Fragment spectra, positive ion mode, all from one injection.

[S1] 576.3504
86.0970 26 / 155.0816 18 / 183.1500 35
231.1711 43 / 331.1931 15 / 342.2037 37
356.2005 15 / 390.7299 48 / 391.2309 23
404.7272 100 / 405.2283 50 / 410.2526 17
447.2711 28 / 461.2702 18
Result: Small ions: 86.0970 C5H12N+. RT 4.5 min.

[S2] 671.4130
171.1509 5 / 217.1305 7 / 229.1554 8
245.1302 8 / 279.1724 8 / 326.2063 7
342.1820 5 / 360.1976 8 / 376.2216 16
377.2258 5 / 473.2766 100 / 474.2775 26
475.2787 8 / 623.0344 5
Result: [M+H]+ of C35H54N6O7; a weak lead is CC(C)CC(NC(=O)C(Cc1ccccc1)NC(=O)C1CCCN1C(=O)C1CCCN1C(=O)C(NC(=O)C(N)C(C)C)C(C)C)C(=O)O or something close to it. Likely class: Polypeptides. RT 4.6 min.
Fragment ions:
  217.1305 C8H17N4O3+
  229.1554 C11H21N2O3+
  245.1302 C14H17N2O2+
  279.1724 C15H23N2O3+
  342.1820 C19H24N3O3+
  360.1976 C24H26NO2+
  473.2766 C25H37N4O5+ (loss of C10H18N2O2)
Possible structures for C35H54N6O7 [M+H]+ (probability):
  CC(C)CC(NC(=O)C(Cc1ccccc1)NC(=O)C1CCCN1C(=O)C1CCCN1C(=O)C(NC(=O)C(N)C(C)C)C(C)C)C(=O)O, p=0.57
  CCC(C)C(NC(=O)C(Cc1ccccc1)NC(=O)C1CCCN1C(=O)C1CCCN1C(=O)C(NC(=O)C(N)C(C)C)C(C)C)C(=O)O (in silico), p=0.05
  something else, p=0.38

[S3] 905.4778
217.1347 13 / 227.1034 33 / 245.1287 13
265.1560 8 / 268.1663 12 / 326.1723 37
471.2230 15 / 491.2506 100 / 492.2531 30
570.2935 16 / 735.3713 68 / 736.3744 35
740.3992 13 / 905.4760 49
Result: Likely CC(NC(=O)C(N)C(C)C)C(=O)N1CCCC1C(=O)NC(Cc1ccccc1)C(=O)N1CCCC1C(=O)NC(CCC(=O)O)C(=O)NC(C(=O)NC(Cc1ccccc1)C(=O)O)C(C)C or a close isomer (C46H64N8O11, [M+H]+). RT 4.6 min.
Fragment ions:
  217.1347 C13H17N2O+
  227.1034 C10H15N2O4+
  245.1287 C14H17N2O2+
  265.1560 C14H21N2O3+
  268.1663 C13H22N3O3+
  905.4760 C46H65N8O11+ (precursor)
Possible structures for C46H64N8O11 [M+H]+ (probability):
  CC(NC(=O)C(N)C(C)C)C(=O)N1CCCC1C(=O)NC(Cc1ccccc1)C(=O)N1CCCC1C(=O)NC(CCC(=O)O)C(=O)NC(C(=O)NC(Cc1ccccc1)C(=O)O)C(C)C, p=0.78
  something else, p=0.22

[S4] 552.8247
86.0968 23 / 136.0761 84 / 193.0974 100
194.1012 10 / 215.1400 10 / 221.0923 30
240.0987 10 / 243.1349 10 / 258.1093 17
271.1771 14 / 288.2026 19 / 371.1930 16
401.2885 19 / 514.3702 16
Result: Small ions: 136.0761 C8H10NO+, 86.0968 C5H12N+. RT 4.8 min.

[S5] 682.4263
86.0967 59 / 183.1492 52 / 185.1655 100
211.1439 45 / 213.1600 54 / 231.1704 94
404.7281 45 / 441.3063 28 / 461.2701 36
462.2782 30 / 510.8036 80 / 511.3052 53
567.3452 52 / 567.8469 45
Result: Small ions: 86.0967 C5H12N+. RT 4.8 min.

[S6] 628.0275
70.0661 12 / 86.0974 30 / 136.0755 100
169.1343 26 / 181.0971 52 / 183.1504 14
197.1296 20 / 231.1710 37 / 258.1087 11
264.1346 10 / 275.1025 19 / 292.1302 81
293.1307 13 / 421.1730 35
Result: Small ions: 169.1343 C9H17N2O+, 86.0974 C5H12N+, 70.0661 C4H8N+. RT 4.9 min.

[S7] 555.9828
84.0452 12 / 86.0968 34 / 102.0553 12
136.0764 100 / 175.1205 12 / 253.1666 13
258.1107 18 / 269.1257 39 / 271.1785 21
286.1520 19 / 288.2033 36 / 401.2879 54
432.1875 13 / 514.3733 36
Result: Small ions: 136.0764 C8H10NO+, 102.0553 C4H8NO2+, 86.0968 C5H12N+, 84.0452 C4H6NO+. RT 4.9 min.

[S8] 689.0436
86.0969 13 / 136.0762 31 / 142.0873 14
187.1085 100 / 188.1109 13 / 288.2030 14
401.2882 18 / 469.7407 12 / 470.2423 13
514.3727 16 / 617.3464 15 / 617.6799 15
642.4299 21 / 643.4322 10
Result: Small ions: 142.0873 C7H12NO2+, 136.0762 C8H10NO+, 86.0969 C5H12N+. RT 5.3 min.

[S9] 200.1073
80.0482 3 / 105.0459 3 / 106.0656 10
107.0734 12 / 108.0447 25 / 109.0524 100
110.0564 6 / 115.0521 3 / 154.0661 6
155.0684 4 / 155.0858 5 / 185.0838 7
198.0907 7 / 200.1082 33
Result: [M+H]+ of C13H13NO; a weak lead is 3-(4-methylanilino)phenol, Cc1ccc(Nc2cccc(O)c2)cc1 or something close to it. Likely class: Benzene and substituted derivatives. RT 5.6 min.
Fragment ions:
  106.0656 C7H8N+ (loss of C6H6O)
  107.0734 C7H9N+•
  108.0447 C6H6NO+ (loss of C7H8)
  109.0524 C6H7NO+•
  154.0661 C11H8N+ (loss of C2H6O)
  155.0858 C12H11+ (loss of CH3NO)
  200.1082 C13H14NO+ (precursor)

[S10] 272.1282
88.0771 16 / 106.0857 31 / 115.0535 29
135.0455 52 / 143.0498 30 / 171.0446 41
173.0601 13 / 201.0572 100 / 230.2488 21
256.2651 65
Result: Composition C16H18NO3+; not identified further. This scan alone may not settle the call. RT 5.7 min.

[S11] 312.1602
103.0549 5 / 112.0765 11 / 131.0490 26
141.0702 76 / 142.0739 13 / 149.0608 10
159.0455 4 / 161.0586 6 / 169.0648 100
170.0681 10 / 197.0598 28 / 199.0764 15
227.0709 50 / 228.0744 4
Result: Likely Piperettine, O=C(C=CC=CC=Cc1ccc2c(c1)OCO2)N1CCCCC1 (C19H21NO3, [M+H]+). Likely class: Benzodioxoles. RT 6.6 min.
Fragment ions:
  103.0549 C8H7+
  112.0765 C6H10NO+
  131.0490 C9H7O+ (loss of C10H15NO2)
  141.0702 C11H9+ (loss of C8H13NO3)
  149.0608 C9H9O2+ (loss of C10H13NO)
  159.0455 C10H7O2+ (loss of C9H15NO)
  169.0648 C12H9O+ (loss of C7H13NO2)
  197.0598 C13H9O2+ (loss of C6H13NO)
  199.0764 C13H11O2+ (loss of C6H11NO)
  227.0709 C14H11O3+ (loss of C5H11N)
Possible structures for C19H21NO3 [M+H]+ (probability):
  Piperettine, O=C(C=CC=CC=Cc1ccc2c(c1)OCO2)N1CCCCC1, p=0.71
  something else, p=0.29

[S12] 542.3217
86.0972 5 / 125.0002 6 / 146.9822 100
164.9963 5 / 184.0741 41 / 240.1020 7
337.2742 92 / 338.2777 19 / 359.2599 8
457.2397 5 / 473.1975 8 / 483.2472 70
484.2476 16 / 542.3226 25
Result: Ion C26H50NNaO7P+, likely [M+Na]+ of C26H50NO7P; structure open. Likely class: Glycerophospholipids. RT 6.7 min.
Fragment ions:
  86.0972 C5H12N+
  146.9822 C2H5NaO4P+
  240.1020 C15H14NO2+
  337.2742 C21H37O3+
  359.2599 C23H35O3+ (loss of C3H15NNaO4P)
  483.2472 C23H41NaO7P+ (loss of C3H9N)
  542.3226 C26H50NNaO7P+ (precursor)

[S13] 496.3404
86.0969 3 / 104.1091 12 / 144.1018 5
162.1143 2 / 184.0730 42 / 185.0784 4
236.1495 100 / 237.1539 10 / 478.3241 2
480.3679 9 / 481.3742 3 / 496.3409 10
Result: Composition C24H51NO7P+; not identified further. RT 7.1 min.

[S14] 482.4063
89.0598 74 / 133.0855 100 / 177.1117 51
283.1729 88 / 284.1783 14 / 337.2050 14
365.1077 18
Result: Ion C25H56NO7+, likely [M+NH4]+ of C25H52O7; structure open. Likely class: Organooxygen compounds. This scan alone may not settle the call. RT 8.2 min.
Possible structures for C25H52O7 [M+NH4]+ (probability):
  CCCCCCCCCCCCCOCCOCCOCCOCCOCCOCCO, p=0.25
  CCCCCCCCCCCC(C)OCCOCCOCCOCCOCCOCCO (in silico), p=0.05
  something else, p=0.70

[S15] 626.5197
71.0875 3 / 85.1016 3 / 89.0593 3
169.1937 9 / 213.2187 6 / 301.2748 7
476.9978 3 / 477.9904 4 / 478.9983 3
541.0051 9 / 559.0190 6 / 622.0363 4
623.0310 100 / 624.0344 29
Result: Tentative composition C33H72NO9+. Some main peaks are unassigned, so the spectrum may be mixed. RT 9.3 min.

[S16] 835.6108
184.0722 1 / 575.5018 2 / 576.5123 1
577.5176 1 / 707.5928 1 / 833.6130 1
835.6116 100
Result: Tentative composition C48H85NO8P+. The selected precursor is its M+1 isotope peak. RT 9.6 min.

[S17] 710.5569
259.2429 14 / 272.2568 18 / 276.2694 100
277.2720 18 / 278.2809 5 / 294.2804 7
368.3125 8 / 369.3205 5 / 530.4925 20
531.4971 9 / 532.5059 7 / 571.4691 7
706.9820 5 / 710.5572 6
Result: Tentative composition C41H76NO8+. Another ion of the same compound would help confirm this. RT 10.2 min.
Fragment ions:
  259.2429 C19H31+
  276.2694 C19H34N+
  294.2804 C19H36NO+
  710.5572 C41H76NO8+ (precursor)

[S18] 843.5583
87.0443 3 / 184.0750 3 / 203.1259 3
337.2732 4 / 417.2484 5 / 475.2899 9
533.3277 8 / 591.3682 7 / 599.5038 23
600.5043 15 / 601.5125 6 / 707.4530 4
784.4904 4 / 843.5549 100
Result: Small ions: 87.0443 C4H7O2+. RT 10.8 min.

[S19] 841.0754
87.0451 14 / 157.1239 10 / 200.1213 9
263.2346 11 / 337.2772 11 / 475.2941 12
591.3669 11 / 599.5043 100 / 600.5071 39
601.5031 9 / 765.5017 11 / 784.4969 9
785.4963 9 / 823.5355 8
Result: Small ions: 87.0451 C4H7O2+. RT 10.8 min.

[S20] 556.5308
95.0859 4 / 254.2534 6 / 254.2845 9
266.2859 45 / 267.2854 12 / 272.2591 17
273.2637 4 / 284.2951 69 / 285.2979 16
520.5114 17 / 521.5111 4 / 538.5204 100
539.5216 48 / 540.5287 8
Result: Probably Cer 34:0;O3, C34H69NO4, as [M+H]+. RT 11.3 min.
Fragment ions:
  95.0859 C7H11+
  254.2845 C17H36N+
  266.2859 C18H36N+
  272.2591 C16H34NO2+
  284.2951 C18H38NO+
  520.5114 C34H66NO2+ (loss of 2 H2O)
  538.5204 C34H68NO3+ (loss of H2O)

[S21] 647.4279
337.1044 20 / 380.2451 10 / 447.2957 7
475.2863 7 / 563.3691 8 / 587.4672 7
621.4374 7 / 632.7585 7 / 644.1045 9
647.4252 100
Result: Tentative composition C36H59N2O8+. RT 11.5 min.
Fragment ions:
  337.1044 C15H17N2O7+
  380.2451 C21H34NO5+
  447.2957 C23H43O8+
  563.3691 C31H51N2O7+ (loss of C5H8O)
  647.4252 C36H59N2O8+ (precursor)

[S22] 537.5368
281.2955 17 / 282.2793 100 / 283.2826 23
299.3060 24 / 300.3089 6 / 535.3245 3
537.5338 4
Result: [M+H]+ of C34H68N2O2; a weak lead is N-[2-(hexadecanoylamino)ethyl]hexadecanamide, CCCCCCCCCCCCCCCC(=O)NCCNC(=O)CCCCCCCCCCCCCCC or something close to it. Likely class: Fatty Acyls. RT 12.0 min.
Fragment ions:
  281.2955 C18H37N2+
  282.2793 C18H36NO+
  299.3060 C18H39N2O+
  537.5338 C34H69N2O2+ (precursor)
Possible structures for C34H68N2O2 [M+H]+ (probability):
  N-[2-(hexadecanoylamino)ethyl]hexadecanamide, CCCCCCCCCCCCCCCC(=O)NCCNC(=O)CCCCCCCCCCCCCCC, p=0.68
  something else, p=0.32

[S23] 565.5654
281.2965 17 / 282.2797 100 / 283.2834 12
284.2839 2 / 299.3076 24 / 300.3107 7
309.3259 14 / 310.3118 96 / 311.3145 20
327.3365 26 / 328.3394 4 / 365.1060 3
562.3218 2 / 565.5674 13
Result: [M+H]+ of C36H72N2O2; a weak lead is N-[2-(hexadecanoylamino)ethyl]octadecanamide, CCCCCCCCCCCCCCCCCC(=O)NCCNC(=O)CCCCCCCCCCCCCCC or something close to it. Likely class: Fatty Acyls. RT 13.1 min.
Fragment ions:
  281.2965 C18H37N2+
  282.2797 C18H36NO+
  299.3076 C18H39N2O+
  309.3259 C20H41N2+
  310.3118 C20H40NO+
  327.3365 C20H43N2O+
  565.5674 C36H73N2O2+ (precursor)
Possible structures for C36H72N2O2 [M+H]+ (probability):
  N-[2-(hexadecanoylamino)ethyl]octadecanamide, CCCCCCCCCCCCCCCCCC(=O)NCCNC(=O)CCCCCCCCCCCCCCC, p=0.56
  something else, p=0.44

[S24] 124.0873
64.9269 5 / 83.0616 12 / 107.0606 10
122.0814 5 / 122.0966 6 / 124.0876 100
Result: Composition C6H10N3+; not identified further. RT 13.1 min.

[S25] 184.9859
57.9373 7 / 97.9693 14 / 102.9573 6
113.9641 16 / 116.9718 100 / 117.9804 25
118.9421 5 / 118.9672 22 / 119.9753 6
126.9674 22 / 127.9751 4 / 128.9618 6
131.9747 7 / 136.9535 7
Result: Reads as inorganic or metal-containing ion. RT 13.2 min.

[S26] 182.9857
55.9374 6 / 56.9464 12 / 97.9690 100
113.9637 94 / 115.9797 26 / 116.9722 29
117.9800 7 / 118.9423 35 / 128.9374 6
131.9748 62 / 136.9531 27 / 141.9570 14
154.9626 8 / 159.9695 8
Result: Reads as inorganic or metal-containing ion. RT 13.4 min.

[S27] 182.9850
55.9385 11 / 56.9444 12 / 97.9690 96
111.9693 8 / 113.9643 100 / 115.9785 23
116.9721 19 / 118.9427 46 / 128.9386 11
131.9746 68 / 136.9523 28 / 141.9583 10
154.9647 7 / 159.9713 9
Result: Reads as inorganic or metal-containing ion. RT 13.5 min.

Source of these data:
Source given for the study: food metagenome
Instrument: maXis
This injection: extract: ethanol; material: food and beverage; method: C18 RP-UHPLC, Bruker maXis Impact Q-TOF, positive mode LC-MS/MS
Dataset: Global Foodomics dataset 3500
Keywords: food
